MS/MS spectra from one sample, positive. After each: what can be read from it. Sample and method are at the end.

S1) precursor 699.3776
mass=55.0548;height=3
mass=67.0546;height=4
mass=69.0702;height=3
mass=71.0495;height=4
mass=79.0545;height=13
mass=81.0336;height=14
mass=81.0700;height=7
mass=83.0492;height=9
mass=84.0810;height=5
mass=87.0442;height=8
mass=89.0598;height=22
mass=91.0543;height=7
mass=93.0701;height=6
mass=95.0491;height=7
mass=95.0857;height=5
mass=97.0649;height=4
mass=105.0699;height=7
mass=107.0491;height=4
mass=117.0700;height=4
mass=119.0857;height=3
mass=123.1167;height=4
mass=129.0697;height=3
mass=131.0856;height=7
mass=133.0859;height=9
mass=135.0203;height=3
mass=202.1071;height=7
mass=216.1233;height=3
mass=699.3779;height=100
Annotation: Low-mass fragments fit 131.0856 C10H11+, 129.0697 C10H9+, 123.1167 C9H15+, 119.0857 C9H11+, 117.0700 C9H9+, 107.0491 C7H7O+, 105.0699 C8H9+, 97.0649 C6H9O+, 95.0857 C7H11+, 95.0491 C6H7O+, 93.0701 C7H9+, 91.0543 C7H7+, 89.0598 C4H9O2+, 87.0442 C4H7O2+, 84.0810 C5H10N+, 83.0492 C5H7O+, 81.0700 C6H9+, 81.0336 C5H5O+, 79.0545 C6H7+, 71.0495 C4H7O+, 69.0702 C5H9+, 67.0546 C5H7+, 55.0548 C4H7+. Commonly read as 91.0543 (benzyl or tropylium), 89.0598 (polyethylene glycol unit), 84.0810 (lysine or pipecolate immonium), though other structures fit. RT 3.5 min.

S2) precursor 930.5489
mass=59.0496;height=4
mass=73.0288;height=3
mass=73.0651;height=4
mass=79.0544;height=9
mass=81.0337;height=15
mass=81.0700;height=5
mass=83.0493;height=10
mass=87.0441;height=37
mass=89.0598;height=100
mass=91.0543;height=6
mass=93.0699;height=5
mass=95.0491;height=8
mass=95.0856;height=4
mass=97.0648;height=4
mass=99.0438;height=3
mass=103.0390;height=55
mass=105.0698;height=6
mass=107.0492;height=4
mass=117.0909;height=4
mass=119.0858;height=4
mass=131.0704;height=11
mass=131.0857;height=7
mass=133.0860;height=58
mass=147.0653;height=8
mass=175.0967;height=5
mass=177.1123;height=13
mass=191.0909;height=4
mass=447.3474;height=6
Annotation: Best ion formula, uncertain: C42H76N9O14+. Another ion of the same compound would help confirm this. Confidence 0.54. RT 3.5 min.
Peaks:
  79.0544 C6H7+
  81.0337 C5H5O+
  81.0700 C6H9+
  83.0493 C5H7O+
  87.0441 C4H7O2+
  89.0598 C4H9O2+
  91.0543 C7H7+
  93.0699 C7H9+
  95.0491 C6H7O+
  103.0390 C4H7O3+
  105.0698 C8H9+
  107.0492 C7H7O+
  119.0858 C9H11+
  131.0704 C6H11O3+
  131.0857 C10H11+
  147.0653 C6H11O4+
  175.0967 C8H15O4+
  177.1123 C8H17O4+

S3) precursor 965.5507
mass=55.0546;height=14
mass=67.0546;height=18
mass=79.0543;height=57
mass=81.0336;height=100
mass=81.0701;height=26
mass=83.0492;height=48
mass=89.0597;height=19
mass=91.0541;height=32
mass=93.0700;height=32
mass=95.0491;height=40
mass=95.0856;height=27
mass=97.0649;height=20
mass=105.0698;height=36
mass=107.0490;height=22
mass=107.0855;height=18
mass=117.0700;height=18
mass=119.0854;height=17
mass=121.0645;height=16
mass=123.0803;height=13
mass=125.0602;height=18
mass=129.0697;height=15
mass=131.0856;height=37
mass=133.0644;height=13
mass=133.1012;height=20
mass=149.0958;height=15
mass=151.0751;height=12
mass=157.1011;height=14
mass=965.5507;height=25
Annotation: Likely formula C22H42O11 ([2M+H]+, ion C44H85O22+). Another ion of the same compound would help confirm this. Confidence 0.78. RT 3.5 min.
Peaks:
  55.0546 C4H7+
  67.0546 C5H7+
  79.0543 C6H7+
  81.0336 C5H5O+
  81.0701 C6H9+
  83.0492 C5H7O+
  89.0597 C4H9O2+
  91.0541 C7H7+
  93.0700 C7H9+
  95.0491 C6H7O+
  95.0856 C7H11+
  97.0649 C6H9O+
  105.0698 C8H9+
  107.0490 C7H7O+
  107.0855 C8H11+
  117.0700 C9H9+
  119.0854 C9H11+
  121.0645 C8H9O+
  123.0803 C8H11O+
  125.0602 C7H9O2+
  129.0697 C10H9+
  131.0856 C10H11+
  133.0644 C9H9O+
  149.0958 C10H13O+
  151.0751 C9H11O2+
  157.1011 C12H13+
  965.5507 C44H85O22+ (precursor)

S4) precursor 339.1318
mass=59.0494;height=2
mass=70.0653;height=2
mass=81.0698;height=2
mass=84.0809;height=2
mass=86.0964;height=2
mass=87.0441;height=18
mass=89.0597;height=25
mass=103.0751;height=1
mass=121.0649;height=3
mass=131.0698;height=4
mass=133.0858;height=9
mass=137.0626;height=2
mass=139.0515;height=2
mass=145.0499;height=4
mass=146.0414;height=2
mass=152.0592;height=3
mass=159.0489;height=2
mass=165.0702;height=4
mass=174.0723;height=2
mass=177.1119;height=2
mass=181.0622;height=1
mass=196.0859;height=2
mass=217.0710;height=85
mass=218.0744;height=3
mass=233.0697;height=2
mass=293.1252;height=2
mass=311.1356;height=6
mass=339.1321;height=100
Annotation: Likely formula C17H20N2O4 ([M+Na]+, ion C17H20N2NaO4+). Another ion of the same compound would help confirm this. Confidence 0.76. RT 3.5 min.
Peaks:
  87.0441 C4H7O2+
  131.0698 C6H11O3+
  145.0499 C6H9O4+ (C11H11N2Na lost)
  165.0702 C13H9+ (C4H11N2NaO4 lost)
  217.0710 C10H12NNaO3+•
  311.1356 C16H20N2NaO3+ (CO lost)
  339.1321 C17H20N2NaO4+ (precursor)

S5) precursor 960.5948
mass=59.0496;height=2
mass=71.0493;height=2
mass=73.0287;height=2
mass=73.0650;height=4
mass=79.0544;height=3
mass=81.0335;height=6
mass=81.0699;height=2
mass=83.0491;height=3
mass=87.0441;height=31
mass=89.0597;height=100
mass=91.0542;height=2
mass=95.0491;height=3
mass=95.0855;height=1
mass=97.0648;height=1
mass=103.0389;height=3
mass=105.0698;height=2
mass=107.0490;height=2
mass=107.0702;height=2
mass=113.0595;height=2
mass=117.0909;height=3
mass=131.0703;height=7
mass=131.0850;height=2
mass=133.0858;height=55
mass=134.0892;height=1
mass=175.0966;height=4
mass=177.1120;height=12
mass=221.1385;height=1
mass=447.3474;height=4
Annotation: [M+NH4]+ of C42H86O22, probably OCCOCCOCCOCCOCCOCCOCCOCCOCCOCCOCCOCCOCCOCCOCCOCCOCCOCCOCCOCCOCCO. A better scan would help confirm this. Confidence 0.72. RT 3.6 min.
Peaks:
  81.0335 C5H5O+
  87.0441 C4H7O2+
  89.0597 C4H9O2+
  131.0703 C6H11O3+
  177.1120 C8H17O4+
  447.3474 C28H47O4+
Chance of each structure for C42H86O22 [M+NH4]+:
  OCCOCCOCCOCCOCCOCCOCCOCCOCCOCCOCCOCCOCCOCCOCCOCCOCCOCCOCCOCCOCCO 0.72
  other 0.28

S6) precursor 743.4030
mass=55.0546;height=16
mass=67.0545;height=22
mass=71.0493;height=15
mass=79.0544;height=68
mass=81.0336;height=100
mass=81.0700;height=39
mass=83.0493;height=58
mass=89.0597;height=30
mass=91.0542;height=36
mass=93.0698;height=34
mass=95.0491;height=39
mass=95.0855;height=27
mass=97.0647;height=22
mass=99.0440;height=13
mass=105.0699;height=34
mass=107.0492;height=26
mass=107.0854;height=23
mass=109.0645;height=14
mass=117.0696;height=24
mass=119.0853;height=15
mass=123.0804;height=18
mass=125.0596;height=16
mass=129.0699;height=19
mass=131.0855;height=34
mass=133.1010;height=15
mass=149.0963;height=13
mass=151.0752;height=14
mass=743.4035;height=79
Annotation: Likely formula C32H64O17 ([M+Na]+, ion C32H64NaO17+). Another ion of the same compound would help confirm this. Confidence 0.89. RT 3.6 min.
Peaks:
  55.0546 C4H7+
  67.0545 C5H7+
  71.0493 C4H7O+
  79.0544 C6H7+
  81.0336 C5H5O+
  81.0700 C6H9+
  83.0493 C5H7O+
  89.0597 C4H9O2+
  91.0542 C7H7+
  93.0698 C7H9+
  95.0491 C6H7O+
  95.0855 C7H11+
  97.0647 C6H9O+
  99.0440 C5H7O2+
  105.0699 C8H9+
  107.0492 C7H7O+
  107.0854 C8H11+
  109.0645 C7H9O+
  117.0696 C9H9+
  119.0853 C9H11+
  123.0804 C8H11O+
  125.0596 C7H9O2+
  129.0699 C10H9+
  131.0855 C10H11+
  149.0963 C10H13O+
  151.0752 C9H11O2+
  743.4035 C32H64NaO17+ (precursor)

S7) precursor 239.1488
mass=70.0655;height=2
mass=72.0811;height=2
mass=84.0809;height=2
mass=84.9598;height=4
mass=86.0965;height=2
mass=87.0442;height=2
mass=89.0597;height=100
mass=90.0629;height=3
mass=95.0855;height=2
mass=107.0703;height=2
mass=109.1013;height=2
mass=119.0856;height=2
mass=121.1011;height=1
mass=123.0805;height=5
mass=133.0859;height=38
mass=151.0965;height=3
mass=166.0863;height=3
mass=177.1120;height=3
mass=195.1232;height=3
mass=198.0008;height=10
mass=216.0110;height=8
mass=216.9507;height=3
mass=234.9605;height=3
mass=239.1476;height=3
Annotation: [M+H]+ of C10H22O6, probably pentaethylene glycol, OCCOCCOCCOCCOCCO. Confidence 0.86. RT 3.6 min.
Peaks:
  89.0597 C4H9O2+ (C6H14O4 lost)
  123.0805 C8H11O+ (C2H12O5 lost)
  239.1476 C10H23O6+ (precursor)
Chance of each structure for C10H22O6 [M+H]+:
  pentaethylene glycol, OCCOCCOCCOCCOCCO 0.86
  other 0.14

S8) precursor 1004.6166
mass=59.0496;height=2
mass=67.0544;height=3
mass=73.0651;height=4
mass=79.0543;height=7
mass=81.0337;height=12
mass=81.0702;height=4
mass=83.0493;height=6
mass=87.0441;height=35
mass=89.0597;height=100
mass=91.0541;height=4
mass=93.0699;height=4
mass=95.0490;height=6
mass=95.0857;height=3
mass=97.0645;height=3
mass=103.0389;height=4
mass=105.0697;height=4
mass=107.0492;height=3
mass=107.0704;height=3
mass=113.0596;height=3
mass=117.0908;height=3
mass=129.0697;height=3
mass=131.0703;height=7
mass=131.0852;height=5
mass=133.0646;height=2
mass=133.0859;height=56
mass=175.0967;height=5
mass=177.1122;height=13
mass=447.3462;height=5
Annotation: [M+NH4]+ of C44H90O23, probably OCCOCCOCCOCCOCCOCCOCCOCCOCCOCCOCCOCCOCCOCCOCCOCCOCCOCCOCCOCCOCCOCCO. Class: Organooxygen compounds. Confidence 0.72. RT 3.6 min.
Peaks:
  79.0543 C6H7+
  81.0337 C5H5O+
  83.0493 C5H7O+
  87.0441 C4H7O2+
  89.0597 C4H9O2+
  95.0490 C6H7O+
  103.0389 C4H7O3+
  131.0703 C6H11O3+
  131.0852 C10H11+
  175.0967 C8H15O4+
  177.1122 C8H17O4+
  447.3462 C28H47O4+
Chance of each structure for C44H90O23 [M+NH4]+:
  OCCOCCOCCOCCOCCOCCOCCOCCOCCOCCOCCOCCOCCOCCOCCOCCOCCOCCOCCOCCOCCOCCO 0.72
  other 0.28

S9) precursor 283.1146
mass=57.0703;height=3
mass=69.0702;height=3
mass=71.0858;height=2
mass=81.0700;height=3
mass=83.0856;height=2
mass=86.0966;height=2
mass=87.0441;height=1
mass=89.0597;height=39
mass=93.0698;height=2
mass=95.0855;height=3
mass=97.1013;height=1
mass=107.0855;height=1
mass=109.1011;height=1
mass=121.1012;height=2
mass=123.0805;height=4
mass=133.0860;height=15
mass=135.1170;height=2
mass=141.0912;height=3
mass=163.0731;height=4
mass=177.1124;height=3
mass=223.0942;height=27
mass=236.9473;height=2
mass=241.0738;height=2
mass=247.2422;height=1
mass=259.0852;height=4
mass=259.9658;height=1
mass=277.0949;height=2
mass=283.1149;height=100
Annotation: Likely formula C12H20O6 ([M+Na]+, ion C12H20NaO6+). Confidence 0.88. RT 3.7 min.
Peaks:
  57.0703 C4H9+
  69.0702 C5H9+
  71.0858 C5H11+
  81.0700 C6H9+
  83.0856 C6H11+
  89.0597 C4H9O2+ (C8H11NaO4 lost)
  95.0855 C7H11+ (C5H9NaO6 lost)
  121.1012 C9H13+ (C3H7NaO6 lost)
  123.0805 C8H11O+ (C4H9NaO5 lost)
  135.1170 C10H15+ (C2H5NaO6 lost)
  141.0912 C8H13O2+ (C4H7NaO4 lost)
  163.0731 C8H12NaO2+ (C4H8O4 lost)
  177.1124 C8H17O4+ (C4H3NaO2 lost)
  223.0942 C10H16NaO4+ (C2H4O2 lost)
  283.1149 C12H20NaO6+ (precursor)

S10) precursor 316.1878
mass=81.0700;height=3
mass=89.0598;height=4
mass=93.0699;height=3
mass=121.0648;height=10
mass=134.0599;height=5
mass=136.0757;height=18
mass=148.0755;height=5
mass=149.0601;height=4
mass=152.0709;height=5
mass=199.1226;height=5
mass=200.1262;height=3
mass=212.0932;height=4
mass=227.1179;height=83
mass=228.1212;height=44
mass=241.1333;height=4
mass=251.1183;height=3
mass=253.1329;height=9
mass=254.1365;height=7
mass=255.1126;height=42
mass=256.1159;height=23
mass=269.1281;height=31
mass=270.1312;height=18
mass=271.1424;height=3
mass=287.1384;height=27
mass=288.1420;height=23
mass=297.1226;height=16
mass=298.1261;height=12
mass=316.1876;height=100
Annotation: Composition C17H27NNaO3+; not identified further. Another ion of the same compound would help confirm this. Much of the strong signal is not assigned to this ion. RT 3.8 min.

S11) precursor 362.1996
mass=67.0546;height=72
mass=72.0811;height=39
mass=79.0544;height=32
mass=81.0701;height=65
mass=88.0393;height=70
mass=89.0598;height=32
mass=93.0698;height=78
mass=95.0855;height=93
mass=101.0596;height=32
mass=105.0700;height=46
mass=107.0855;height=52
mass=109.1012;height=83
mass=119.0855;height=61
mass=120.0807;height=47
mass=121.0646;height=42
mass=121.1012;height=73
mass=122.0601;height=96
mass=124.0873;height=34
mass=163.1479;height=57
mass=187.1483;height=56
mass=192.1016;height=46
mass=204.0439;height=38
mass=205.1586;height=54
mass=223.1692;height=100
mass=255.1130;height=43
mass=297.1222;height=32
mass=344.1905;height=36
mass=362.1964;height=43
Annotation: Best ion formula, uncertain: C17H32NO5S+. Confidence 0.81. RT 3.8 min.
Peaks:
  67.0546 C5H7+
  72.0811 C4H10N+
  79.0544 C6H7+
  81.0701 C6H9+
  88.0393 C3H6NO2+
  93.0698 C7H9+
  95.0855 C7H11+
  101.0596 C5H9O2+
  105.0700 C8H9+
  107.0855 C8H11+
  109.1012 C8H13+
  119.0855 C9H11+
  120.0807 C8H10N+
  121.0646 C8H9O+
  121.1012 C9H13+
  122.0601 C7H8NO+
  163.1479 C12H19+ (C5H13NO5S lost)
  187.1483 C14H19+ (C3H13NO5S lost)
  192.1016 C11H14NO2+ (C6H18O3S lost)
  205.1586 C14H21O+ (C3H11NO4S lost)
  223.1692 C14H23O2+ (C3H9NO3S lost)
  344.1905 C17H30NO4S+ (H2O lost)
  362.1964 C17H32NO5S+ (precursor)

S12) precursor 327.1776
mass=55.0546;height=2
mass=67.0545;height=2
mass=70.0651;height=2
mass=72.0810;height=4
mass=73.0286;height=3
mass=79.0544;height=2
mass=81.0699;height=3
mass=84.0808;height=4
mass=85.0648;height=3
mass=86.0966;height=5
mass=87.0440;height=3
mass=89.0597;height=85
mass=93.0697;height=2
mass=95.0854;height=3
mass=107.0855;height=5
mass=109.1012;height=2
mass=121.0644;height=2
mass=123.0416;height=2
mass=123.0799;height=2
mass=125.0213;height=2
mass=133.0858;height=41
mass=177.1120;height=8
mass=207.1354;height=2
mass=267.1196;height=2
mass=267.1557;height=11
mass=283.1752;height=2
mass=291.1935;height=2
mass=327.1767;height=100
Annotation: Likely formula C15H28O6 ([M+Na]+, ion C15H28NaO6+). Confidence 0.79. RT 3.8 min.
Peaks:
  89.0597 C4H9O2+
  107.0855 C8H11+
  177.1120 C8H17O4+ (C7H11NaO2 lost)
  267.1557 C13H24NaO4+ (C2H4O2 lost)
  327.1767 C15H28NaO6+ (precursor)

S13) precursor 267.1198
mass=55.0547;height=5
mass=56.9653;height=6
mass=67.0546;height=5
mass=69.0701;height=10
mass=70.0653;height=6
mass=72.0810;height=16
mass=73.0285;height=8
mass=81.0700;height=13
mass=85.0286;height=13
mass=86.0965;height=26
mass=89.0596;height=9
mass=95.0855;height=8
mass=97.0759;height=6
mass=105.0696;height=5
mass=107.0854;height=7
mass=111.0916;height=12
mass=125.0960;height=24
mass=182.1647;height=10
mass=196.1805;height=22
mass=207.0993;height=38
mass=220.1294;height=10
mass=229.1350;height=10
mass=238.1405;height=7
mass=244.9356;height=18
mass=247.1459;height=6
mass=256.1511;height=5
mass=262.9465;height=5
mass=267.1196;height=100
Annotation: Formula candidates: C10H15N6O3+, score 0.09. Losses from the precursor: C2H4O2 to 207.0993. Low-mass fragments fit 125.0960 C8H13O+, 111.0916 C6H11N2+, 107.0854 C8H11+, 105.0696 C8H9+, 97.0759 C5H9N2+, 95.0855 C7H11+, 89.0596 C4H9O2+, 85.0286 C4H5O2+, 81.0700 C6H9+, 73.0285 C3H5O2+, 72.0810 C4H10N+, 70.0653 C4H8N+, 69.0701 C5H9+, 67.0546 C5H7+, 55.0547 C4H7+. Commonly read as 89.0596 (polyethylene glycol unit), 70.0653 (proline immonium), though other structures fit. RT 3.9 min.

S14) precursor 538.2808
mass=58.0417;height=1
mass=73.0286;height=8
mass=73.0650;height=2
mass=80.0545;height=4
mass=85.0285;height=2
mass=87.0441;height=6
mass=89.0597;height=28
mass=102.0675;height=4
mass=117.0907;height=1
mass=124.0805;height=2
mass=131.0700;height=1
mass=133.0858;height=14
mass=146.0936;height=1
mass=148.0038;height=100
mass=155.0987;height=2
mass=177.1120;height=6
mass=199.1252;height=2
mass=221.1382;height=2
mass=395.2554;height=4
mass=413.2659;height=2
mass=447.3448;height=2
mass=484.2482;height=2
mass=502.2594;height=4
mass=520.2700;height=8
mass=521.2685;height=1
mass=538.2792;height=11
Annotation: Tentatively Taurocholic acid, CC(CCC(=O)NCCS(=O)(=O)O)C1CCC2C3C(O)CC4CC(O)CCC4(C)C3CC(O)C12C or a related isomer (C26H45NO7S, [M+Na]+). Class: Steroids and steroid derivatives. Confidence 0.51. RT 3.9 min.
Peaks:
  73.0286 C3H5O2+
  87.0441 C4H7O2+
  520.2700 C26H43NNaO6S+ (H2O lost)
  538.2792 C26H45NNaO7S+ (precursor)

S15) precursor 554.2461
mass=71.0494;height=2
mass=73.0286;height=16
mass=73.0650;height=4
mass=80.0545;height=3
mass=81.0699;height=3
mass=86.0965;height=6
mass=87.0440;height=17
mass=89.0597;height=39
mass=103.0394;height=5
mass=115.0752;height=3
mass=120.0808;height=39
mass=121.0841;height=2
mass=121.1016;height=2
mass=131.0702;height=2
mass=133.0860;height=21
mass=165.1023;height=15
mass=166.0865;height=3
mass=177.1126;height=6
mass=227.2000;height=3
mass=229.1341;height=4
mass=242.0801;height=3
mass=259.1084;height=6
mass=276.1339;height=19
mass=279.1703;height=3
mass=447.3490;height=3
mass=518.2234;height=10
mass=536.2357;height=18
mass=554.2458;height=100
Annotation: Formula candidates: C27H37N3NaO8+, score 0.23. Losses from the precursor: H2O to 536.2357, 2 H2O to 518.2234. Low-mass fragments fit 165.1023 C9H13N2O+, 121.1016 C9H13+, 120.0808 C8H10N+, 103.0394 C4H7O3+, 89.0597 C4H9O2+, 87.0440 C4H7O2+, 86.0965 C5H12N+, 81.0699 C6H9+, 73.0650 C4H9O+, 73.0286 C3H5O2+. Commonly read as 120.0808 (phenylalanine immonium), 89.0597 (polyethylene glycol unit), 86.0965 (leucine or isoleucine immonium), though other structures fit. RT 3.9 min.

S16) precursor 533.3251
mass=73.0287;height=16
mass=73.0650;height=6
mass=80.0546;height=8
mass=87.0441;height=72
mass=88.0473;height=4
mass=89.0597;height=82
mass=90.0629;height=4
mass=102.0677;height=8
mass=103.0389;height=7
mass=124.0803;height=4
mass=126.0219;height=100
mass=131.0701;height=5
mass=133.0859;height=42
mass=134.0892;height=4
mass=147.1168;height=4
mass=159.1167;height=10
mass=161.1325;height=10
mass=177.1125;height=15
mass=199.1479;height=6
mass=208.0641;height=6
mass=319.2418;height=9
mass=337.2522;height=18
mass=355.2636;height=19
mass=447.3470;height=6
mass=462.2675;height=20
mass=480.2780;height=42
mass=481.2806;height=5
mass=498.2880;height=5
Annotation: Tentatively taurohyocholic acid, CC(CCC(=O)NCCS(=O)(=O)O)C1CCC2C3C(O)C(O)C4CC(O)CCC4(C)C3CCC12C or a related isomer (C26H45NO7S, [M+NH4]+). Class: Steroids and steroid derivatives. Confidence 0.69. RT 3.9 min.
Peaks:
  73.0287 C3H5O2+
  73.0650 C4H9O+
  87.0441 C4H7O2+
  103.0389 C4H7O3+
  126.0219 C2H8NO3S+
  131.0701 C6H11O3+
  159.1167 C12H15+
  161.1325 C12H17+
  199.1479 C15H19+
  208.0641 C7H14NO4S+
  355.2636 C24H35O2+ (C2H14N2O5S lost)
  462.2675 C26H40NO4S+ (H9NO3 lost)
  480.2780 C26H42NO5S+ (2 H2O + NH3 lost)
  498.2880 C26H44NO6S+ (H2O + NH3 lost)
Chance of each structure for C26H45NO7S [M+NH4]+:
  taurohyocholic acid, CC(CCC(=O)NCCS(=O)(=O)O)C1CCC2C3C(O)C(O)C4CC(O)CCC4(C)C3CCC12C 0.11
  CC(CCC(=O)NCCS(=O)(=O)O)C1CCC2C3(O)CCC4CC(O)CCC4(C)C3CC(O)C12C 0.09
  other 0.80

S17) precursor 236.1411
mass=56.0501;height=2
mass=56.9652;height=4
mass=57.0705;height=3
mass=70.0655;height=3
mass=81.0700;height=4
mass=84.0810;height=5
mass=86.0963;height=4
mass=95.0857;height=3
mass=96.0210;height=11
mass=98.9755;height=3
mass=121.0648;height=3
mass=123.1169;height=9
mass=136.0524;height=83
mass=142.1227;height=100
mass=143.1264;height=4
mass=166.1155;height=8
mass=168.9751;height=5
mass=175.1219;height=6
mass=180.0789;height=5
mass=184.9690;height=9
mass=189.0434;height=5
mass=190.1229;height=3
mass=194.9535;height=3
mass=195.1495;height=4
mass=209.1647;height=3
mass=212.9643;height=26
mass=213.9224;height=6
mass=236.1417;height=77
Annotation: Best ion formula, uncertain: C11H23ClNO2+. A better scan would help confirm this. Confidence 0.71. RT 3.9 min.
Peaks:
  81.0700 C6H9+ (C5H14ClNO2 lost)
  84.0810 C5H10N+ (C6H13ClO2 lost)
  86.0963 C5H12N+ (C6H11ClO2 lost)
  96.0210 C2H7ClNO+ (C9H16O lost)
  123.1169 C9H15+ (C2H8ClNO2 lost)
  136.0524 C5H11ClNO+ (C6H12O lost)
  142.1227 C8H16NO+ (C3H7ClO lost)
  180.0789 C7H15ClNO2+ (C4H8 lost)
  236.1417 C11H23ClNO2+ (precursor)
Chance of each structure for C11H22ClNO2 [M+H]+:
  CC1(C)CC(O)CC(C)(C)N1OCCCl (in silico) 0.12
  other 0.88

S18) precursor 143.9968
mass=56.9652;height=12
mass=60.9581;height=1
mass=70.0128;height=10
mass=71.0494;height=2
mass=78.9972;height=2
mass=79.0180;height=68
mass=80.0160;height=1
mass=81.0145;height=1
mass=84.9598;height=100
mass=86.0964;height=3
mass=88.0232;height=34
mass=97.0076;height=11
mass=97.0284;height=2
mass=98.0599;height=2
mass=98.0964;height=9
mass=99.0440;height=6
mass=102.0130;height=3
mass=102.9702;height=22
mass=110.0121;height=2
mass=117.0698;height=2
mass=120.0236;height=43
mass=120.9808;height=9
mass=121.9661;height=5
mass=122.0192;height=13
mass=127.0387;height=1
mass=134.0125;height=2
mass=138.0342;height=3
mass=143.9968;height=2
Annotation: Likely inorganic or metal-containing ion. A better scan would help confirm this. Confidence 0.78. RT 3.9 min.

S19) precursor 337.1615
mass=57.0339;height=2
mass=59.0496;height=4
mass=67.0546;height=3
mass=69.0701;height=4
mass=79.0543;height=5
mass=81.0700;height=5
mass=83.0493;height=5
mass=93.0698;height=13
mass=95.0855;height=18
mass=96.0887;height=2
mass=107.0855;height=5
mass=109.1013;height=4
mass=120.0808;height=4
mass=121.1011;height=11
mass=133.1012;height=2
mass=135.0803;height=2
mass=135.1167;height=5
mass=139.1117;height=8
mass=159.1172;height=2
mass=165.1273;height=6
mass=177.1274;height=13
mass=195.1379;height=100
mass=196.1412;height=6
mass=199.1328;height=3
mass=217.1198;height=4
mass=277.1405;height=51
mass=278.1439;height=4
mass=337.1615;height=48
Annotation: Likely formula C16H26O6 ([M+Na]+, ion C16H26NaO6+). Confidence 0.89. RT 4.0 min.
Peaks:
  59.0496 C3H7O+
  69.0701 C5H9+
  79.0543 C6H7+
  81.0700 C6H9+
  83.0493 C5H7O+
  93.0698 C7H9+
  95.0855 C7H11+
  107.0855 C8H11+
  109.1013 C8H13+
  121.1011 C9H13+
  135.1167 C10H15+
  139.1117 C9H15O+ (C7H11NaO5 lost)
  165.1273 C11H17O+ (C5H9NaO5 lost)
  177.1274 C12H17O+ (C4H9NaO5 lost)
  195.1379 C12H19O2+ (C4H7NaO4 lost)
  217.1198 C12H18NaO2+ (C4H8O4 lost)
  277.1405 C14H22NaO4+ (C2H4O2 lost)
  337.1615 C16H26NaO6+ (precursor)

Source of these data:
Source: Homo sapiens
Mass spectrometer: Q Exactive
Study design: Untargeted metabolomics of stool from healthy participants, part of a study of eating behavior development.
Method: C18 RP-UHPLC, Q Exactive, positive mode
Material: stool
Extract: ethanol-water (9:1)
Clinical group: healthy
Dataset: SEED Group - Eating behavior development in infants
